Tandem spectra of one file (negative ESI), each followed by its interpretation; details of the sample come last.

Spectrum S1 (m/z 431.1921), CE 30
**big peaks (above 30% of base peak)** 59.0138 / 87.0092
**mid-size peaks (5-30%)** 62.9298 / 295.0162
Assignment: Best ion formula, uncertain: C20H31O10-. The spectrum may be mixed. RT 2.4 min.

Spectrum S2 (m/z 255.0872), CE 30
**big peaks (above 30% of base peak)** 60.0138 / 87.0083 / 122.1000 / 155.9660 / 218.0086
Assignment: Best ion formula, uncertain: C12H15O6-. The spectrum may be mixed. RT 2.4 min.

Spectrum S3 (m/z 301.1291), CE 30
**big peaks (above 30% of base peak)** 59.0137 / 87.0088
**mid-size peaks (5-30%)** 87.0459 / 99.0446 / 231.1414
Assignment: The ion is C14H21O7-. This scan alone may not settle the call. The spectrum may be mixed. RT 2.4 min.

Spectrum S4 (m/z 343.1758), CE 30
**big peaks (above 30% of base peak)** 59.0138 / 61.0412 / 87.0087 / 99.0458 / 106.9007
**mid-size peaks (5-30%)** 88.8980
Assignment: Assigned ions: 99.0458 C5H7O2-, 87.0087 C3H3O3-, 59.0138 C2H3O2-. Best ion formula, uncertain: C17H27O7-. The spectrum may be mixed. RT 2.4 min.

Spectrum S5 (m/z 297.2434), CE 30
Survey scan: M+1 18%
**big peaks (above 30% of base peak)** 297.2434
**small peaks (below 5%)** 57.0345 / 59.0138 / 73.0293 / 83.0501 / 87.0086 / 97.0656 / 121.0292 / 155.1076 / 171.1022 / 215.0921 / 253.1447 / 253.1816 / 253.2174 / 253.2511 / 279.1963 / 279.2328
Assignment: Assigned ions: 279.2328 C18H31O2-, 59.0138 C2H3O2-. Likely formula C18H34O3 ([M-H]-, ion C18H33O3-). RT 2.4 min.

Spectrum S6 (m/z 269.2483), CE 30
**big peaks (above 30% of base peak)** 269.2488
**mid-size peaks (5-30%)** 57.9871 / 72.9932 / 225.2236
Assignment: The ion is C17H33O2-. This scan alone may not settle the call. The spectrum may be mixed. RT 2.4 min.

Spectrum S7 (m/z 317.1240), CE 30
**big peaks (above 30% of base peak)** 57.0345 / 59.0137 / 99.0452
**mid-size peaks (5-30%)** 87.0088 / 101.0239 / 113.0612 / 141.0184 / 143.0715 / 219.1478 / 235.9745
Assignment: The ion is C14H21O8-. This scan alone may not settle the call. The spectrum may be mixed. RT 2.4 min.

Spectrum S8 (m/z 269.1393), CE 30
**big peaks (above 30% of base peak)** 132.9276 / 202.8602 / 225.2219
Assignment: Best ion formula, uncertain: C14H21O5-. This scan alone may not settle the call. The spectrum may be mixed. RT 2.4 min.

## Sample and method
Organism or sample type: Caenorhabditis elegans
Instrument: Thermo Orbitrap ID-X Tribrid
Study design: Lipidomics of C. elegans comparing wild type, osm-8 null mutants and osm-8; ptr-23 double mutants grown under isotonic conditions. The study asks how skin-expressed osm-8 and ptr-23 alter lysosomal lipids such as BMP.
Material: whole worms (day 1 adults)
Genotype: osm-8(dr170) mutant
Time: day 1 adult
Medium: NGM plates with OP50, 51 mM NaCl
Method: negative mode lipidomics, C18
Dataset: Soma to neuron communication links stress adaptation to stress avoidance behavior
